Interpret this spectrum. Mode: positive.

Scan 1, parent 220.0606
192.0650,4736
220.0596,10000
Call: Ion C11H10NO4+, likely [M+H]+ of C11H9NO4; structure open. tR 189 s.
Ranked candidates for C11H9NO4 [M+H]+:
- 0.37 4-hydroxy-8-methoxyquinoline-2-carboxylic acid, COc1cccc2c(O)cc(C(=O)O)nc12
- 0.10 5-methoxy-1-oxo-2H-isoquinoline-3-carboxylic acid, COc1cccc2c(=O)[nH]c(C(=O)O)cc12
- 0.03 COc1cc2c(C(=O)O)nccc2cc1O (in silico)
- 0.50 something else
Fragment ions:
- m/z 192.0650 C10H10NO3+ (CO lost)
- m/z 220.0596 C11H10NO4+ precursor

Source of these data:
Source given for the study: environmental samples
Acquired on: LTQ Orbitrap Elite
Run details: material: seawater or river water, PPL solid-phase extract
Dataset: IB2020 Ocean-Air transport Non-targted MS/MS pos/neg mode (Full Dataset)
